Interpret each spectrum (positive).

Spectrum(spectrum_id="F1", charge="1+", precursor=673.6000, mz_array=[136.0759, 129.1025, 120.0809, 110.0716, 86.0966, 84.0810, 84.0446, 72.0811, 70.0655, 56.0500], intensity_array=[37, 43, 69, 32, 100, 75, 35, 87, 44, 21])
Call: Small ions: 136.0759 C8H10NO+, 129.1025 C6H13N2O+, 120.0809 C8H10N+, 110.0716 C5H8N3+, 86.0966 C5H12N+, 84.0810 C5H10N+, 84.0446 C4H6NO+, 72.0811 C4H10N+, 70.0655 C4H8N+, 56.0500 C3H6N+. It comes off at 4.8 min.

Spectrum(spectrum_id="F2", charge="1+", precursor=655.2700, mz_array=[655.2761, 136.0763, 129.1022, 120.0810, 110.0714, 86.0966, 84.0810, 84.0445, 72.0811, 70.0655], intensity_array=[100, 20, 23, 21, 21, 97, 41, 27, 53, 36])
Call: Small ions: 136.0763 C8H10NO+, 120.0810 C8H10N+, 110.0714 C5H8N3+, 86.0966 C5H12N+, 84.0810 C5H10N+, 84.0445 C4H6NO+, 72.0811 C4H10N+, 70.0655 C4H8N+. It comes off at 4.8 min.

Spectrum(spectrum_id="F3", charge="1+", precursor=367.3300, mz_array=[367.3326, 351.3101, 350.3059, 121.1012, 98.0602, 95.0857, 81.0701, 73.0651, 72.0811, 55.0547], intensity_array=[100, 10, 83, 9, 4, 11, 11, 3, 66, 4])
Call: A weak lead: FA 18:2;O amide of putrescine, C22H42N2O2, [M+H]+. It comes off at 4.8 min.
Peaks: 367.3326 C22H43N2O2+ precursor; 350.3059 C22H40NO2+ loss of NH3; 121.1012 C9H13+; 98.0602 C5H8NO+; 95.0857 C7H11+; 81.0701 C6H9+; 73.0651 C4H9O+; 72.0811 C4H10N+; 55.0547 C4H7+

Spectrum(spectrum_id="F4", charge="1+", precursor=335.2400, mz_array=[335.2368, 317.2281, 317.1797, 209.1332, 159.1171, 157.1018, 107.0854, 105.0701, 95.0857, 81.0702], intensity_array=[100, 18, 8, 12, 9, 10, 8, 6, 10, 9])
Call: Best ion formula, uncertain: C24H31O+. It comes off at 4.8 min.
Peaks: 335.2368 C24H31O+ precursor; 317.2281 C24H29+ loss of H2O; 209.1332 C16H17+; 159.1171 C12H15+; 157.1018 C12H13+; 107.0854 C8H11+; 105.0701 C8H9+; 95.0857 C7H11+; 81.0702 C6H9+

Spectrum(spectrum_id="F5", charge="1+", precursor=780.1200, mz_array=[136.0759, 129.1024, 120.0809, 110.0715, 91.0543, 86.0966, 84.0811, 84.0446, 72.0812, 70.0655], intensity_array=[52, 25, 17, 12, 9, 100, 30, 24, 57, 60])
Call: Small ions: 136.0759 C8H10NO+, 129.1024 C6H13N2O+, 120.0809 C8H10N+, 110.0715 C5H8N3+, 91.0543 C7H7+, 86.0966 C5H12N+, 84.0811 C5H10N+, 84.0446 C4H6NO+, 72.0812 C4H10N+, 70.0655 C4H8N+. It comes off at 4.8 min.

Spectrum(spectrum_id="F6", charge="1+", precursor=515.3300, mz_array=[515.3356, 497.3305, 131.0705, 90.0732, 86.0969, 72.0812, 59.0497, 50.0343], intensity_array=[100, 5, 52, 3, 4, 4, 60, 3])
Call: Formula candidates: C30H47N2O3S+ 0.64. If right, neutral C30H46N2O3S, [M+H]+. Under C30H47N2O3S+: peaks explained: 131.0705 C6H11O3+, 86.0969 C5H12N+, 72.0812 C4H10N+, 59.0497 C3H7O+. It comes off at 4.9 min.

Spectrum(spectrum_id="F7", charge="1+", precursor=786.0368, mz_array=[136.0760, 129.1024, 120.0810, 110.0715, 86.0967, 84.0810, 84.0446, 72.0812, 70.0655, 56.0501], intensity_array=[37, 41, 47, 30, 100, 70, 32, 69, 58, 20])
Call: Small ions: 136.0760 C8H10NO+, 129.1024 C6H13N2O+, 120.0810 C8H10N+, 110.0715 C5H8N3+, 86.0967 C5H12N+, 84.0810 C5H10N+, 84.0446 C4H6NO+, 72.0812 C4H10N+, 70.0655 C4H8N+, 56.0501 C3H6N+. It comes off at 4.9 min.

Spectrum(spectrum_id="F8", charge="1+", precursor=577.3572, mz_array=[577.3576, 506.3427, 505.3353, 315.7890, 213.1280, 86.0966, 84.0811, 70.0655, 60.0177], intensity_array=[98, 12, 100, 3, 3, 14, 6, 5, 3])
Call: Small ions: 86.0966 C5H12N+, 84.0811 C5H10N+. It comes off at 4.9 min.

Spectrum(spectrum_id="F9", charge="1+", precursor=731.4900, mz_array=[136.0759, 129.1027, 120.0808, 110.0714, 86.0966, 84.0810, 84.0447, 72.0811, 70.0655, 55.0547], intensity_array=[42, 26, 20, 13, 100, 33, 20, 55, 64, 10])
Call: Small ions: 136.0759 C8H10NO+, 129.1027 C6H13N2O+, 120.0808 C8H10N+, 110.0714 C5H8N3+, 86.0966 C5H12N+, 84.0810 C5H10N+, 84.0447 C4H6NO+, 72.0811 C4H10N+, 70.0655 C4H8N+, 55.0547 C4H7+. It comes off at 4.9 min.

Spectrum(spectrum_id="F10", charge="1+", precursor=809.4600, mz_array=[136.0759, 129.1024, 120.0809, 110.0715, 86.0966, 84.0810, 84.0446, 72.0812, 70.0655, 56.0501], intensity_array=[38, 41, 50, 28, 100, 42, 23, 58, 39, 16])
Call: Small ions: 136.0759 C8H10NO+, 129.1024 C6H13N2O+, 120.0809 C8H10N+, 110.0715 C5H8N3+, 86.0966 C5H12N+, 84.0810 C5H10N+, 84.0446 C4H6NO+, 72.0812 C4H10N+, 70.0655 C4H8N+, 56.0501 C3H6N+. It comes off at 5.0 min.

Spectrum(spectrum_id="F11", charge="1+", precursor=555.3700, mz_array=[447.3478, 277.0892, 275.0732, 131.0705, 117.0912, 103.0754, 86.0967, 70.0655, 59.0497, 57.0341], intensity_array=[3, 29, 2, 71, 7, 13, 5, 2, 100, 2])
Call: Small ions: 131.0705 C6H11O3+, 117.0912 C6H13O2+, 103.0754 C5H11O2+, 86.0967 C5H12N+, 59.0497 C3H7O+. It comes off at 5.0 min.

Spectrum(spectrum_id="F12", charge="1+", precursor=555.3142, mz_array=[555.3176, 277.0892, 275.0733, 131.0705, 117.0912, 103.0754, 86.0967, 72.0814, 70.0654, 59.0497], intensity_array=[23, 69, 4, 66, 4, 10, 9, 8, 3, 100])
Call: Best ion formula, uncertain: C27H48NaO10+. A better scan would help confirm this. It comes off at 5.0 min.
Peaks: 555.3176 C27H48NaO10+ precursor; 277.0892 C9H18NaO8+; 131.0705 C6H11O3+; 117.0912 C6H13O2+; 103.0754 C5H11O2+; 59.0497 C3H7O+

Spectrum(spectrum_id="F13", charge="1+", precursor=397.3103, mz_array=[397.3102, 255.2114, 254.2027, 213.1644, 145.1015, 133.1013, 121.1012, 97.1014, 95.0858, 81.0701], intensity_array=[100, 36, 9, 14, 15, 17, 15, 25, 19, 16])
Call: Small ions: 145.1015 C11H13+, 133.1013 C10H13+, 121.1012 C9H13+, 97.1014 C7H13+, 95.0858 C7H11+, 81.0701 C6H9+. It comes off at 5.0 min.

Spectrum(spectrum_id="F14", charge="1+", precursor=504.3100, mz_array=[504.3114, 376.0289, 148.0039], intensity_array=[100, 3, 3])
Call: C27H47NNaO4S+; most likely C27H47NO4S as [M+Na]+. No structure assigned. Class: Steroids and steroid derivatives. This ion alone may not settle the call. It comes off at 5.0 min.

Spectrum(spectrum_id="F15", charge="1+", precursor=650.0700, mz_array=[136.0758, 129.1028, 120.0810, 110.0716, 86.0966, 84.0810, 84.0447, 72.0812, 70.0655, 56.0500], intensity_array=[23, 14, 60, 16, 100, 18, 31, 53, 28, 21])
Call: Small ions: 136.0758 C8H10NO+, 129.1028 C6H13N2O+, 120.0810 C8H10N+, 86.0966 C5H12N+, 84.0810 C5H10N+, 84.0447 C4H6NO+, 72.0812 C4H10N+, 70.0655 C4H8N+, 56.0500 C3H6N+. It comes off at 5.1 min.

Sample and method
Organism or sample type: Mus musculus
MS platform: Q Exactive
Extract: methanol-water (1:1)
Method: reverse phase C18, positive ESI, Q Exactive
Material: caecum
Data set: ABX 3D Mouse Plates 1-16
